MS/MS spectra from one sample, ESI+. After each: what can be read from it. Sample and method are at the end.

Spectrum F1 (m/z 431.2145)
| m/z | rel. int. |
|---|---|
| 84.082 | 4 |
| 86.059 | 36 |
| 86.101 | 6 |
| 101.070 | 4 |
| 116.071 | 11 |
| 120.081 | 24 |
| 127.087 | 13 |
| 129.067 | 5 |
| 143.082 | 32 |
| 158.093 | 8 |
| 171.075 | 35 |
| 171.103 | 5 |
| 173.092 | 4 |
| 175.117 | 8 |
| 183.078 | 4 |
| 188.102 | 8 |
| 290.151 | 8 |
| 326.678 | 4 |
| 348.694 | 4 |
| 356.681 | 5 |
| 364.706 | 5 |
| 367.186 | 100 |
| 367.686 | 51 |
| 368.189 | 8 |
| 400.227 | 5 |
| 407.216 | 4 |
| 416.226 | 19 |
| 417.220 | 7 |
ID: Tentative composition C18H31N4O8+. This scan alone may not settle the call. Observed at 123 s.

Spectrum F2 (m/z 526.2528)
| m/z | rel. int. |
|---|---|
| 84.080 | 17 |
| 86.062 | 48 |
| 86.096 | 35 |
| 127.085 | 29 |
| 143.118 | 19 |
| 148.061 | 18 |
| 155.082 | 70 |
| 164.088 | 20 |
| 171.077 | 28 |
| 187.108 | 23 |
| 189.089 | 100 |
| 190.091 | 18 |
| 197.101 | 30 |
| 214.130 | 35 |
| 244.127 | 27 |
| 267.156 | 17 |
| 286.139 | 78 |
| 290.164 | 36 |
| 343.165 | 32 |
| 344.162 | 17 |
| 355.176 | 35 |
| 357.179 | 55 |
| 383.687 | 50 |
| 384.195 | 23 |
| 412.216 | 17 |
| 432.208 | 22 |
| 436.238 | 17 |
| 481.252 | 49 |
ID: By mass alone: 86.096 C5H12N+, 84.080 C5H10N+. Observed at 124 s.

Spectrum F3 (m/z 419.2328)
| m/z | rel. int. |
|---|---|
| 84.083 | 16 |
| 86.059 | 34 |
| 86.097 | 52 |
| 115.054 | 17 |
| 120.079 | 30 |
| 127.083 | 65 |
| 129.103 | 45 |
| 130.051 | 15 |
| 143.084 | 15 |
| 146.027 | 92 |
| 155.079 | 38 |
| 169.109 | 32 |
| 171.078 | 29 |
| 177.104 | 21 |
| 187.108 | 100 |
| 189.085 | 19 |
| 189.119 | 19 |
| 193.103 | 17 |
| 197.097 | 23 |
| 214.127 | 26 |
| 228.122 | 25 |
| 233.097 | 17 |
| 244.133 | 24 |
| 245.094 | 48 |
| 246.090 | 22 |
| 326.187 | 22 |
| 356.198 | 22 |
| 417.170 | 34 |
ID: By mass alone: 129.103 C6H13N2O+, 86.097 C5H12N+, 86.059 C4H8NO+. Observed at 124 s.

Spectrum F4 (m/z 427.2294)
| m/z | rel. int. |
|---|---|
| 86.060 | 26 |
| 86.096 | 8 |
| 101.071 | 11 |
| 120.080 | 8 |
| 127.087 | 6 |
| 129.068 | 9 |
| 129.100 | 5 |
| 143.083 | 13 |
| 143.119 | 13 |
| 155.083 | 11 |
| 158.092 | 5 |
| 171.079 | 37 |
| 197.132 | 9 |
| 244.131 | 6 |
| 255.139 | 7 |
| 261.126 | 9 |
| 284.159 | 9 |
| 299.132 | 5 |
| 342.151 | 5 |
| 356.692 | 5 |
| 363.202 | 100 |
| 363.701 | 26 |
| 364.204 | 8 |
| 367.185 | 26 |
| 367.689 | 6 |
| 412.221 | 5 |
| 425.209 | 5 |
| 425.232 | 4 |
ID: By mass alone: 143.119 C7H15N2O+, 127.087 C6H11N2O+, 101.071 C4H9N2O+, 86.096 C5H12N+, 86.060 C4H8NO+. Observed at 125 s.

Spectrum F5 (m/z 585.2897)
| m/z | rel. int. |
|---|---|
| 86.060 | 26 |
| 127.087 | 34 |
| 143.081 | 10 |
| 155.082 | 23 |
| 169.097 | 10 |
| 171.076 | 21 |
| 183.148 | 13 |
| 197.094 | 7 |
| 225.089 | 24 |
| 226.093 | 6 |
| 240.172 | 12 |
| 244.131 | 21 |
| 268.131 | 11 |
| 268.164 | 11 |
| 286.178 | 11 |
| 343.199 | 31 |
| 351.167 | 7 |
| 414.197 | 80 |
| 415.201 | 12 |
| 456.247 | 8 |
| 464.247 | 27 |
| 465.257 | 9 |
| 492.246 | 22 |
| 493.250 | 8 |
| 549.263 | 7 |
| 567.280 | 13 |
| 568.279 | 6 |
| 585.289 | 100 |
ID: Neutral losses: H2O to 567.280. By mass alone: 143.081 C6H11N2O2+, 86.060 C4H8NO+. Observed at 126 s.

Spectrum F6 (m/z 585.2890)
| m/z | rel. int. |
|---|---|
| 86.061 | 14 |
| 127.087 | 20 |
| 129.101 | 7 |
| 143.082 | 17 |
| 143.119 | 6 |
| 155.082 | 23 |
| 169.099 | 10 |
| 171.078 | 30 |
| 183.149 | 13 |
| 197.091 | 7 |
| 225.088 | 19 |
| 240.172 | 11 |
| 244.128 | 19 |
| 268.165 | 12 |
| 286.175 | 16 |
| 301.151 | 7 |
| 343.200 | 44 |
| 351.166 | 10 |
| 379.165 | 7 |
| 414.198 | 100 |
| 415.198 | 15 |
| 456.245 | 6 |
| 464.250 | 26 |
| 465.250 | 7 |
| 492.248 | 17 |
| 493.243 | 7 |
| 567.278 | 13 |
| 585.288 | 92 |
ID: Neutral losses: H2O to 567.278. By mass alone: 86.061 C4H8NO+. Observed at 127 s.

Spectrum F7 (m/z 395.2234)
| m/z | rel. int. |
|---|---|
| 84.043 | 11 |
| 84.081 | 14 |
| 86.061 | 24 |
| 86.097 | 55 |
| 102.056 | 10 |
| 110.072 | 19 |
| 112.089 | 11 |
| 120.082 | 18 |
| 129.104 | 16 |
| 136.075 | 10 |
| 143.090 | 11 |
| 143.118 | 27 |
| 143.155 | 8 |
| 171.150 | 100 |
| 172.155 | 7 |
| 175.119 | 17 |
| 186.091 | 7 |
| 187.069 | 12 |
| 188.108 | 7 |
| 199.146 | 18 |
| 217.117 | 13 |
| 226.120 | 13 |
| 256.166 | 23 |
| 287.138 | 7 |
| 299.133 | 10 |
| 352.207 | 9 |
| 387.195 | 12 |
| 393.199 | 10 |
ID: By mass alone: 171.150 C9H19N2O+, 143.155 C8H19N2+, 102.056 C4H8NO2+, 86.097 C5H12N+, 86.061 C4H8NO+, 84.081 C5H10N+. Observed at 127 s.

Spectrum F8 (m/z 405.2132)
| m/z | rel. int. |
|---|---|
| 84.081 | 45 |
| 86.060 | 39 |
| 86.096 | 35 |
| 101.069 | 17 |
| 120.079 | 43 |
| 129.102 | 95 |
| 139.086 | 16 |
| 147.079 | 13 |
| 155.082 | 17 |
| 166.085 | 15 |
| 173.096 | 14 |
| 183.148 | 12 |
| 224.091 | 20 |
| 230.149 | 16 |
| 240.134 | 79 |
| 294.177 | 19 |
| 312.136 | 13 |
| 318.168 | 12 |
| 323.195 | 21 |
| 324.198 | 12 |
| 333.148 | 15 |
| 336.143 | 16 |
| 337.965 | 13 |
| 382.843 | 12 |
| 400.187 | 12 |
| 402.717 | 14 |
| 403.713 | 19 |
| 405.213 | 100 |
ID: Tentative composition C20H29N4O5+. This scan alone may not settle the call. Observed at 127 s.
Assigned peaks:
- 84.081: C5H10N+
- 86.060: C4H8NO+
- 86.096: C5H12N+
- 129.102: C6H13N2O+
- 139.086: C7H11N2O+
- 147.079: C8H9N3+•
- 155.082: C7H11N2O2+
- 166.085: C9H12NO2+
- 173.096: C12H13O+
- 224.091: C11H14NO4+
- 230.149: C10H20N3O3+
- 240.134: C11H18N3O3+
- 323.195: C17H27N2O4+ loss of C3H2N2O
- 333.148: C20H19N3O2+•
- 336.143: C15H20N4O5+•
- 405.213: C20H29N4O5+ (precursor)

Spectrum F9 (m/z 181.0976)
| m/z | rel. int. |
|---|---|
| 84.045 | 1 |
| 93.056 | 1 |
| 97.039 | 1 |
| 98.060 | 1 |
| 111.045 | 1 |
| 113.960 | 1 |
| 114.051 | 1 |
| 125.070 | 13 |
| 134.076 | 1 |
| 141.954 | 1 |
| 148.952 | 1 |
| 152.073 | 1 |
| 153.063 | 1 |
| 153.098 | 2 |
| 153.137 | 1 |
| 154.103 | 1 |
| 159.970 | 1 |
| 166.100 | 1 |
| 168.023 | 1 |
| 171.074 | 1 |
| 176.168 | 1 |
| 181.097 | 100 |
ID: Composition C9H13N2O2+; not identified further. This scan alone may not settle the call. Observed at 129 s.
Assigned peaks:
- 84.045: C4H6NO+ loss of C5H7NO
- 97.039: C4H5N2O+ loss of C5H8O
- 98.060: C5H8NO+ loss of C4H5NO
- 111.045: C6H7O2+ loss of C3H6N2
- 125.070: C6H9N2O+ loss of C3H4O
- 181.097: C9H13N2O2+ (precursor)

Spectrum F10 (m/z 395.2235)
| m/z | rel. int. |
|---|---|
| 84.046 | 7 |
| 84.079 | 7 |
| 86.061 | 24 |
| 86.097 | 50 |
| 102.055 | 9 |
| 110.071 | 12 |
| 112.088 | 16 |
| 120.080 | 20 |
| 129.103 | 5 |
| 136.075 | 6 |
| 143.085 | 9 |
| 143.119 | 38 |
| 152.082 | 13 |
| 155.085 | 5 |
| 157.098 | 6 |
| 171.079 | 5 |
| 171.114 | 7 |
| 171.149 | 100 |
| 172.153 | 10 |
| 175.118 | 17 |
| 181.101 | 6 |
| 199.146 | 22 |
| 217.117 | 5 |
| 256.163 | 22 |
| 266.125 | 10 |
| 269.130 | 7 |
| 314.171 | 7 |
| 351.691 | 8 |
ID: By mass alone: 143.085 C11H11+, 102.055 C4H8NO2+, 86.097 C5H12N+, 86.061 C4H8NO+. Observed at 129 s.

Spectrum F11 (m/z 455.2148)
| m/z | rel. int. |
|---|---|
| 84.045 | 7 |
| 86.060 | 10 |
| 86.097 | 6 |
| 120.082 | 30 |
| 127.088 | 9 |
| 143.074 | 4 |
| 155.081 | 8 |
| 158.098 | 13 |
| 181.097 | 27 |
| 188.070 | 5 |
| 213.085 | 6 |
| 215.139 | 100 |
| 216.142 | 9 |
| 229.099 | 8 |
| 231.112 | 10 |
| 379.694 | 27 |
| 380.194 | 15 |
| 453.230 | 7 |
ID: Tentative composition C20H31N4O8+. This scan alone may not settle the call. Observed at 129 s.
Assigned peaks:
- 84.045: C4H6NO+
- 86.060: C4H8NO+
- 86.097: C5H12N+
- 127.088: C6H11N2O+
- 155.081: C7H11N2O2+
- 181.097: C9H13N2O2+
- 188.070: C11H10NO2+
- 215.139: C10H19N2O3+
- 231.112: C13H15N2O2+
- 380.194: C19H28N2O6+•

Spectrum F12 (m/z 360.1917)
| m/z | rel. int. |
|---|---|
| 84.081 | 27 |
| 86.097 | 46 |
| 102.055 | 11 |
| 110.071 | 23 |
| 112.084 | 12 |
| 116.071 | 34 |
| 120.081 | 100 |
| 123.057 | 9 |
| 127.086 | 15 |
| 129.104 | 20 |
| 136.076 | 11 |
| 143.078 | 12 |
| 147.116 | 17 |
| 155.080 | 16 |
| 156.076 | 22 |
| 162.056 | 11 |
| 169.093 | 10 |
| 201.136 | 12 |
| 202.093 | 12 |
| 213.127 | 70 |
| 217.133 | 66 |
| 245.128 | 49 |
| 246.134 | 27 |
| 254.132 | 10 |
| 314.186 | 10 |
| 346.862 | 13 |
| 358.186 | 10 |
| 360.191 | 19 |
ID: Likely formula C19H25N3O4 ([M+H]+, ion C19H26N3O4+). Observed at 130 s.
Structure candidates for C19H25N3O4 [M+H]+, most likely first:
- 38% Phe-Pro-Pro, NC(Cc1ccccc1)C(=O)N1CCCC1C(=O)N1CCCC1C(=O)O
- 15% Pro-Phe-Pro, O=C(NC(Cc1ccccc1)C(=O)N1CCCC1C(=O)O)C1CCCN1
- 47% none of these
Assigned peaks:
- 84.081: C5H10N+
- 86.097: C5H12N+
- 102.055: C4H8NO2+
- 110.071: C5H8N3+
- 116.071: C5H10NO2+
- 127.086: C6H11N2O+
- 136.076: C8H10NO+
- 147.116: C11H15+
- 156.076: C6H10N3O2+
- 162.056: C9H8NO2+
- 213.127: C15H17O+
- 217.133: C13H17N2O+
- 245.128: C14H17N2O2+
- 314.186: C18H24N3O2+ loss of CH2O2

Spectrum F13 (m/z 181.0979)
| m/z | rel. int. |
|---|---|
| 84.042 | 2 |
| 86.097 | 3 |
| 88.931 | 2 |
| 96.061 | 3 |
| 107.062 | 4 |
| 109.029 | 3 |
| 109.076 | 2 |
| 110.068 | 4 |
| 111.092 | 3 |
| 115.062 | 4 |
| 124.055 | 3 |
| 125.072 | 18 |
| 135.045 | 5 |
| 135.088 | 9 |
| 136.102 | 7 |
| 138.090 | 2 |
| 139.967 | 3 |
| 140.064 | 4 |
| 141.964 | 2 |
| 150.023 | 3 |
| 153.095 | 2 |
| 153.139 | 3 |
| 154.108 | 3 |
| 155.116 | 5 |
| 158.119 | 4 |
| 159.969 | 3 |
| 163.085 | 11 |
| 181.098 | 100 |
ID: Tentative composition C9H13N2O2+. Possibly formed in the source. Observed at 130 s.

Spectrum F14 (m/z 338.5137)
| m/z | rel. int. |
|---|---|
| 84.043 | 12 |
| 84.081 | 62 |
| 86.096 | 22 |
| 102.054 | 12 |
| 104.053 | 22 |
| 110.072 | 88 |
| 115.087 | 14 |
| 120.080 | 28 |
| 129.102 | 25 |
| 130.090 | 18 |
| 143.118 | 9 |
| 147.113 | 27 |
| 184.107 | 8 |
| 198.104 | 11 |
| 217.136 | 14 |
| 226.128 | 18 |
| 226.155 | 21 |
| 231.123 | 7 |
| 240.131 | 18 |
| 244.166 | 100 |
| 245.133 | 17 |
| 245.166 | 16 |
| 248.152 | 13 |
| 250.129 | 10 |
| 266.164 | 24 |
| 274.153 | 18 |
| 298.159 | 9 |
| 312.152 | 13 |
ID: By mass alone: 115.087 C5H11N2O+, 102.054 C4H8NO2+, 86.096 C5H12N+, 84.081 C5H10N+. Observed at 131 s.

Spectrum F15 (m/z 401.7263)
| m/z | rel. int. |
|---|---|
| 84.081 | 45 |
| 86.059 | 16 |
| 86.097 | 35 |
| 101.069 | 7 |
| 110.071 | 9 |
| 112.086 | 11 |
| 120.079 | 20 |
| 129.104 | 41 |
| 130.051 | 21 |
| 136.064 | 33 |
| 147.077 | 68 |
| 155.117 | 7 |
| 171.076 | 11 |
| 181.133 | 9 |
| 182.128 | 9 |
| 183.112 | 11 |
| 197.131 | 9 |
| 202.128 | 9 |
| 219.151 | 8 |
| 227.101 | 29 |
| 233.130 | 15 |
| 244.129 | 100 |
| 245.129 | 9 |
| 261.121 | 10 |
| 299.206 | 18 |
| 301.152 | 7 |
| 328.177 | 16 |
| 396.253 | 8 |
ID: By mass alone: 86.097 C5H12N+, 86.059 C4H8NO+, 84.081 C5H10N+. Observed at 131 s.

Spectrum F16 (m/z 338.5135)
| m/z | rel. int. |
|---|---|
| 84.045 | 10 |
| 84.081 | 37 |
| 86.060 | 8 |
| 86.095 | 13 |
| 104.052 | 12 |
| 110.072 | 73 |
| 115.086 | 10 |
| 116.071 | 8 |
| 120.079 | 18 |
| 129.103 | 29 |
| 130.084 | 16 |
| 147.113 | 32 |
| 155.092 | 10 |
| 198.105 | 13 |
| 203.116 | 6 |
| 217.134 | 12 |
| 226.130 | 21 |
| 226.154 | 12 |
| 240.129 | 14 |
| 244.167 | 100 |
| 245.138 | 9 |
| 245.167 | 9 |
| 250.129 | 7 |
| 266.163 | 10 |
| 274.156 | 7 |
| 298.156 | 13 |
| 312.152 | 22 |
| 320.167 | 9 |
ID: By mass alone: 116.071 C5H10NO2+, 115.086 C5H11N2O+, 86.060 C4H8NO+, 84.081 C5H10N+, 84.045 C4H6NO+. Observed at 131 s.

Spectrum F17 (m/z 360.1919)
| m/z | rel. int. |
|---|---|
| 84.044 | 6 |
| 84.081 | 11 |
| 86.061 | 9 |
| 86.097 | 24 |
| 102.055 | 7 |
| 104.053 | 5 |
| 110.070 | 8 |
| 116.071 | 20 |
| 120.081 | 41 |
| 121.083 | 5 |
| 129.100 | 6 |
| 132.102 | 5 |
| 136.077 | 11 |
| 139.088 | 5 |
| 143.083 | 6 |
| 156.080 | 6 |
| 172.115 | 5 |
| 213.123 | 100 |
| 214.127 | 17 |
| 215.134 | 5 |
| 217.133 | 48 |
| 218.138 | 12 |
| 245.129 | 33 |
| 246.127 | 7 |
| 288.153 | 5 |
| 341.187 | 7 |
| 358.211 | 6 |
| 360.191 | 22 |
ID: Likely Phe-Pro-Pro, NC(Cc1ccccc1)C(=O)N1CCCC1C(=O)N1CCCC1C(=O)O or a close isomer (C19H25N3O4, [M+H]+). Class: Polypeptides. Observed at 132 s.
Structure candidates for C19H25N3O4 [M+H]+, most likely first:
- 70% Phe-Pro-Pro, NC(Cc1ccccc1)C(=O)N1CCCC1C(=O)N1CCCC1C(=O)O
- 30% none of these
Assigned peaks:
- 84.044: C4H6NO+
- 84.081: C5H10N+
- 86.061: C4H8NO+
- 86.097: C5H12N+
- 102.055: C4H8NO2+
- 110.070: C5H8N3+
- 116.071: C5H10NO2+
- 132.102: C6H14NO2+
- 143.083: C6H11N2O2+
- 156.080: C11H10N+
- 213.123: C10H17N2O3+
- 217.133: C13H17N2O+
- 245.129: C14H17N2O2+
- 246.127: C18H16N+
- 360.191: C19H26N3O4+ (precursor)

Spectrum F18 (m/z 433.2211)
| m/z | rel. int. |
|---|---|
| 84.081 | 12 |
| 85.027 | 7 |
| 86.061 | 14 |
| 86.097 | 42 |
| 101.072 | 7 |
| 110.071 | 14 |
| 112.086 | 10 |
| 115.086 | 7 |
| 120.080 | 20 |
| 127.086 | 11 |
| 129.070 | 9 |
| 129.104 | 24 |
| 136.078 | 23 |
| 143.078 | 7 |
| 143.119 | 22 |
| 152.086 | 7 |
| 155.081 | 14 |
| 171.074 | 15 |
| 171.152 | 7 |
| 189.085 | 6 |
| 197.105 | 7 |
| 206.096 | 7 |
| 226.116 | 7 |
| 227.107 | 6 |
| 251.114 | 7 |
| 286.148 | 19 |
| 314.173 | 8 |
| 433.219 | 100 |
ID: Likely formula C20H28N6O5 ([M+H]+, ion C20H29N6O5+). This scan alone may not settle the call. Observed at 133 s.
Structure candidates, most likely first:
- 11% N=C(N)NCCCC(NC(=O)C1CCC(=O)N1)C(=O)NC(Cc1ccccc1)C(=O)O as [M+H]+ (in silico)
- 3% Glu-Arg-Phe, NC(N)=NCCCC(NC(=O)C(N)CCC(=O)O)C(=O)NC(Cc1ccccc1)C(=O)O as [M+H-H2O]+
- 86% none of these
Assigned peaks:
- 84.081: C5H10N+
- 86.061: C4H8NO+
- 86.097: C5H12N+
- 101.072: C4H9N2O+
- 110.071: C5H8N3+
- 127.086: C6H11N2O+
- 129.070: C10H9+
- 155.081: C7H11N2O2+
- 171.074: C5H9N5O2+•
- 197.105: C10H15NO3+•
- 206.096: C15H12N+
- 226.116: C8H14N6O2+•
- 227.107: C15H15O2+
- 251.114: C11H15N4O3+
- 433.219: C20H29N6O5+ (precursor)

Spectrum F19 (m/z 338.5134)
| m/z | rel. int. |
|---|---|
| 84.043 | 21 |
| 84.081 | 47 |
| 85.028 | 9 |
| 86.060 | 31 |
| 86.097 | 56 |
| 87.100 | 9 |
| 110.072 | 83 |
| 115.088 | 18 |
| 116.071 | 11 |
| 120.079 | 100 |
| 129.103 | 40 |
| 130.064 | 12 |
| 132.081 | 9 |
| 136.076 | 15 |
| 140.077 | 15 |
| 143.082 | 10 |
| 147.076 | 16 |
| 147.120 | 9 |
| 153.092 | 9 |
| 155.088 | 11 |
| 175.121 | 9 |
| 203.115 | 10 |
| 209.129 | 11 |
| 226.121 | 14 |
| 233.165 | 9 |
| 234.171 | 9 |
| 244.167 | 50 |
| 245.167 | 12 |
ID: By mass alone: 132.081 C9H10N+, 129.103 C6H13N2O+, 116.071 C5H10NO2+, 115.088 C5H11N2O+, 86.097 C5H12N+, 86.060 C4H8NO+, 84.081 C5H10N+. Observed at 133 s.

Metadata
Study organism: Homo sapiens
MS platform: maXis
Material: culture supernatant
Strain: Prevotella disiens DNF00882
Medium: reinforced clostridial medium
Setting: anaerobic
Method: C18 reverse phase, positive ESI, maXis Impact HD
Extract: SPE, 100% methanol elution
Study: HMP cultures full set
